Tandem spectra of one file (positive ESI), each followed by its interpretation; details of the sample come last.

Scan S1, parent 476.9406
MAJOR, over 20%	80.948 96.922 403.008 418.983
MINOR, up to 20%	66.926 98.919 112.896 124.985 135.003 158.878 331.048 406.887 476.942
Likely inorganic or metal-containing ion. (p = 0.80). RT = 0.3 min

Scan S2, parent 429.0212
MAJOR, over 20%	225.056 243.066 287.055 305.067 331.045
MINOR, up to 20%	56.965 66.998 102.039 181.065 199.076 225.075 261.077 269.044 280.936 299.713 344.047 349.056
Tentative formulas, best first: C16H14O12P+ (80% of fragment height). Neutral losses: H3PO4 to 331.045. RT = 0.4 min

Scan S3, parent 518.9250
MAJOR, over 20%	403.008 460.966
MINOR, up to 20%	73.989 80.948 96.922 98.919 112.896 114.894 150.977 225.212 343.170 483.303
Likely inorganic or metal-containing ion. This scan alone may not settle the call. (p = 0.78). RT = 0.3 min

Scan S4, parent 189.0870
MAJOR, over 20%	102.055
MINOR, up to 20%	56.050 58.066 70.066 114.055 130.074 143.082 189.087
Fragments: 102.055 C4H8NO2+, 56.050 C3H6N+. Tentatively 2-[3-(carboxymethyl)imidazolidin-1-yl]acetic acid, O=C(O)CN1CCN(CC(=O)O)C1 (C7H12N2O4, [M+H]+). Class: Carboxylic acids and derivatives. (p = 0.63). RT = 0.5 min.
Ranked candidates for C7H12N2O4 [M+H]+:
- 0.63 2-[3-(carboxymethyl)imidazolidin-1-yl]acetic acid, O=C(O)CN1CCN(CC(=O)O)C1
- 0.37 something else

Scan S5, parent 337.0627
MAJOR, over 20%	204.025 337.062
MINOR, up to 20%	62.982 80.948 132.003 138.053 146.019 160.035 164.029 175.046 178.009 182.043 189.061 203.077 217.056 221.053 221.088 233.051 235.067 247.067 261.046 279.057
Tentative formulas, best first: C9H13N4O10+ (94% of fragment height). RT = 0.3 min

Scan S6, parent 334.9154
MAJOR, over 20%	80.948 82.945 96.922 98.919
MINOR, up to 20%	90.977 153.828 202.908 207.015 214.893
Likely inorganic or metal-containing ion. (p = 0.80). RT = 0.3 min

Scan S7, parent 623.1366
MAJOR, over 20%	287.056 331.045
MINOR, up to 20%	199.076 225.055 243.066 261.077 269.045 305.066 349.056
Tentative formulas, best first: C26H27N2O16+ (86% of fragment height); C29H28NaO14+ (86% of fragment height). RT = 0.4 min

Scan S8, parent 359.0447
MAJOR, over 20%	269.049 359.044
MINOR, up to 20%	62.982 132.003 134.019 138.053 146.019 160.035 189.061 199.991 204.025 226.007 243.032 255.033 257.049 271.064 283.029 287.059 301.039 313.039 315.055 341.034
Tentative formulas, best first: C15H11N4O5S+ (95% of fragment height). RT = 0.3 min

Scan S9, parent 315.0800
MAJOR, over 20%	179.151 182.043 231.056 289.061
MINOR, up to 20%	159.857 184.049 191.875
The ion is C10H16N2NaO8+. This scan alone may not settle the call. Much of the strong signal is not assigned to this ion. RT = 0.6 min

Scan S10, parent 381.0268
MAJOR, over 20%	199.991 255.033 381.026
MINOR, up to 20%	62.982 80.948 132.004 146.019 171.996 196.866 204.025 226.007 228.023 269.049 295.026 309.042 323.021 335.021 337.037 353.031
Main product ions: 353.031 C13H10ClF4N2O3+, 337.037 C13H10ClF4N2O2+, 335.021 C13H8ClF4N2O2+, 323.021 C12H8ClF4N2O2+, 309.042 C12H10ClF4N2O+, 171.996 C7H4ClFNO+. Ion formula probably C14H10ClF4N2O4+. (p = 0.64). RT = 0.3 min.
Ranked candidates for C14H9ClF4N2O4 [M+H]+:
- 0.23 flufenpyr, Cc1c(C(F)(F)F)cnn(-c2cc(OCC(=O)O)c(Cl)cc2F)c1=O
- 0.77 something else

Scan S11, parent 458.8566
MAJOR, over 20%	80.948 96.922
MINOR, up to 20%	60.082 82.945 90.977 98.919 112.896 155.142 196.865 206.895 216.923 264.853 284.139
Likely inorganic or metal-containing ion. (p = 0.80). RT = 0.3 min

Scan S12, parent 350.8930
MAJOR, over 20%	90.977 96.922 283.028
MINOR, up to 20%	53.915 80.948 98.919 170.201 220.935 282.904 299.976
Likely inorganic or metal-containing ion. This scan alone may not settle the call. (p = 0.78). RT = 0.2 min

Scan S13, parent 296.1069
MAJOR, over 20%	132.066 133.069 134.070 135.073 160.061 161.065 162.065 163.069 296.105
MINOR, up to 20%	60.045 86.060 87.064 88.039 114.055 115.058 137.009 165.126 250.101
Low-mass fragments fit 132.066 C5H10NO3+, 114.055 C5H8NO2+, 86.060 C4H8NO+. RT = 0.4 min

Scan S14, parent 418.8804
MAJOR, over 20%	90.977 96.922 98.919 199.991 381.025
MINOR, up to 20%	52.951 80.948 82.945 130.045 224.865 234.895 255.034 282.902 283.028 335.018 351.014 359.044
Likely inorganic or metal-containing ion. (p = 0.80). RT = 0.2 min

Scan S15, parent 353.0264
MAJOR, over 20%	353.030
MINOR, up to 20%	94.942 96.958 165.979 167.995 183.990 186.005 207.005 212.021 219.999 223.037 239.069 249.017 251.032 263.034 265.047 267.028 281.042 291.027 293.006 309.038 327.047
Probably not a sample metabolite as such: calcium adduct ion, CaC10H14N2O8Na+. (p = 0.81). RT = 0.3 min

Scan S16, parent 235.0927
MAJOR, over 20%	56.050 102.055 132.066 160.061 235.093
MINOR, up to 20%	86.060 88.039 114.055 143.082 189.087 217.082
Assigned ions: 160.061 C6H10NO4+, 102.055 C4H8NO2+. [M+H]+ of C8H14N2O6, probably Ethylenediaminetriacetic acid, O=C(O)CNCCN(CC(=O)O)CC(=O)O. Class: Carboxylic acids and derivatives. (p = 0.71). RT = 0.6 min.
Ranked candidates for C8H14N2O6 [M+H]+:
- 0.71 Ethylenediaminetriacetic acid, O=C(O)CNCCN(CC(=O)O)CC(=O)O
- 0.29 something else

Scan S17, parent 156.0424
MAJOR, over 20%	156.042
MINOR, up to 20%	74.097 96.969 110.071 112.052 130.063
Neutral losses: CO2 to 112.052. RT = 0.3 min

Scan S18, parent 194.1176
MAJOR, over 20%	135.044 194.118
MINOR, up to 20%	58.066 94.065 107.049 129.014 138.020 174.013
C11H16NO2+; most likely C11H16NO2 as [M]+. No structure assigned. (p = 0.78). RT = 0.5 min.
Ranked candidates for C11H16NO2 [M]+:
- 0.48 (4-carboxyphenyl)methyl-trimethylazanium, C[N+](C)(C)Cc1ccc(C(=O)O)cc1
- 0.03 (3-carboxyphenyl)methyl-trimethylazanium, C[N+](C)(C)Cc1cccc(C(=O)O)c1
- 0.49 something else

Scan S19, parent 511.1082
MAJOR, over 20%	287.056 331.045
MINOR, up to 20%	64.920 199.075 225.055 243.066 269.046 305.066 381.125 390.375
Tentative formulas, best first: C22H23O14+ (83% of fragment height); C16H24N4O13P+ (89% of fragment height). Top candidate: [M+H]+ of C22H22O14. Under C22H23O14+: fragment formulas: 331.045 C16H11O8+, 287.056 C15H11O6+, 225.055 C14H9O3+. Neutral losses: C6H12O6 to 331.045. RT = 0.4 min

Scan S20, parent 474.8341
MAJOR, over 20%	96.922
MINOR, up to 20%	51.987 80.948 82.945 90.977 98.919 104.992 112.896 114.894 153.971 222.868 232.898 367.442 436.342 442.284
Likely inorganic or metal-containing ion. (p = 0.80). RT = 0.3 min

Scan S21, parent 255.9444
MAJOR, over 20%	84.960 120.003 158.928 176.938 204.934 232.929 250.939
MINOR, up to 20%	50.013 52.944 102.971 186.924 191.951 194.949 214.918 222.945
Likely inorganic or metal-containing ion. (p = 0.80). RT = 0.2 min

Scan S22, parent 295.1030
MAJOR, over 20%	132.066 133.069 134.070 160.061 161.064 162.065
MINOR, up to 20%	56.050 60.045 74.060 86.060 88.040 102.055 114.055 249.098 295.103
Low-mass fragments fit 132.066 C5H10NO3+, 114.055 C5H8NO2+, 86.060 C4H8NO+. RT = 0.4 min

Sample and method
Organism: Homo sapiens
Mass spectrometer: Q Exactive
Study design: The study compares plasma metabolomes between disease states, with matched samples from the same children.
This injection: extract: methanol-water 4:1; clinical group: Kawasaki disease, acute illness; material: blood plasma; method: C18 reverse phase, positive mode, Q Exactive
Project: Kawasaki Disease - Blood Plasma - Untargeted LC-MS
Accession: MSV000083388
